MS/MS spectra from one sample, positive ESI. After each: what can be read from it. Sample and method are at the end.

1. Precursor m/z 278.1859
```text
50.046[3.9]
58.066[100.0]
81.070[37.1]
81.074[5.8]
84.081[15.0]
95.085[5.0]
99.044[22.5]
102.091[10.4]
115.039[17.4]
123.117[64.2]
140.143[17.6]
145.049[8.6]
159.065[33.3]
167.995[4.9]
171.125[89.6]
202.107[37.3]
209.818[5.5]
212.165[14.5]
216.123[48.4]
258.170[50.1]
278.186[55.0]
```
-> Small ions: 140.143 C9H18N+, 123.117 C9H15+, 102.091 C5H12NO+, 99.044 C5H7O2+, 95.085 C7H11+, 84.081 C5H10N+, 81.070 C6H9+, 58.066 C3H8N+. Ranked ion formulas (unconfirmed): C15H24N3O2+ (57% of fragment height). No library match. tR 2.8 min.

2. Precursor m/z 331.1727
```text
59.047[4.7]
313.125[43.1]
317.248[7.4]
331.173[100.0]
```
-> The ion is C14H28NaO7+. Another ion of the same compound would help confirm this. tR 2.7 min.

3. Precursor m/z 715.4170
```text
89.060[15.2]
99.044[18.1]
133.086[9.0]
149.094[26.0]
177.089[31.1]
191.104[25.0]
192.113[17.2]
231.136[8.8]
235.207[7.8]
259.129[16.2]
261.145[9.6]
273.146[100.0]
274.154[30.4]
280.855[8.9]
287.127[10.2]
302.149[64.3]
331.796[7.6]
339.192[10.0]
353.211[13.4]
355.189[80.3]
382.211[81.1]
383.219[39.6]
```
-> Small ions: 133.086 C6H13O3+, 99.044 C5H7O2+, 89.060 C4H9O2+. Often a marker: 89.060 (polyethylene glycol unit); isomers are possible. No confident formula. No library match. tR 6.1 min.

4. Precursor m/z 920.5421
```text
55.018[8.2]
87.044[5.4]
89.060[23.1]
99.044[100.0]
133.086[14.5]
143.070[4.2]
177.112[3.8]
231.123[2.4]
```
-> Small ions: 133.086 C6H13O3+, 99.044 C5H7O2+, 89.060 C4H9O2+, 87.044 C4H7O2+, 55.018 C3H3O+. Often a marker: 89.060 (polyethylene glycol unit); isomers are possible. No confident formula. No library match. tR 5.0 min.

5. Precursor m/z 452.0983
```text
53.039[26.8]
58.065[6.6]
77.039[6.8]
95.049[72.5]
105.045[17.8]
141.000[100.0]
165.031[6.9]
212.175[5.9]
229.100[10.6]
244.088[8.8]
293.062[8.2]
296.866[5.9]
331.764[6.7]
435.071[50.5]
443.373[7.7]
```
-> Precursor loses NH3 to 435.071. Small ions: 105.045 C6H5N2+, 95.049 C6H7O+, 77.039 C6H5+, 58.065 C3H8N+, 53.039 C4H5+. Ranked ion formulas (unconfirmed): C19H23ClN5O2S2+ (87% of fragment height). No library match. tR 6.0 min.

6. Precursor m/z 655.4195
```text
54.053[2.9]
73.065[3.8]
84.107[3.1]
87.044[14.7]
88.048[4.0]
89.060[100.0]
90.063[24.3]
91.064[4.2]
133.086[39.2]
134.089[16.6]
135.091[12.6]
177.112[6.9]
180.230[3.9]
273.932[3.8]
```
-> Small ions: 133.086 C6H13O3+, 89.060 C4H9O2+, 87.044 C4H7O2+. Often a marker: 133.086 (polyethylene glycol unit), 89.060 (polyethylene glycol unit); isomers are possible. Ranked ion formulas (unconfirmed): C39H59O8+ (51% of fragment height). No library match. tR 3.1 min.

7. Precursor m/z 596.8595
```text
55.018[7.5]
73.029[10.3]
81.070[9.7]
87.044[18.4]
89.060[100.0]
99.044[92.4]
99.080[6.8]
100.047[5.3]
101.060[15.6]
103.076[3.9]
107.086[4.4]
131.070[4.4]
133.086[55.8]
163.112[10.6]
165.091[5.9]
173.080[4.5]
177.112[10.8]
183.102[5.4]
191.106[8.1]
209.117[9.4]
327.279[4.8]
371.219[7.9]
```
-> Small ions: 165.091 C10H13O2+, 163.112 C11H15O+, 133.086 C6H13O3+, 101.060 C5H9O2+, 99.080 C6H11O+, 99.044 C5H7O2+, 89.060 C4H9O2+, 87.044 C4H7O2+, 81.070 C6H9+, 73.029 C3H5O2+, 55.018 C3H3O+. Often a marker: 133.086 (polyethylene glycol unit), 89.060 (polyethylene glycol unit); isomers are possible. No confident formula. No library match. tR 4.5 min.

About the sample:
Source given for the study: environmental samples
Mass spectrometer: Q Exactive
Study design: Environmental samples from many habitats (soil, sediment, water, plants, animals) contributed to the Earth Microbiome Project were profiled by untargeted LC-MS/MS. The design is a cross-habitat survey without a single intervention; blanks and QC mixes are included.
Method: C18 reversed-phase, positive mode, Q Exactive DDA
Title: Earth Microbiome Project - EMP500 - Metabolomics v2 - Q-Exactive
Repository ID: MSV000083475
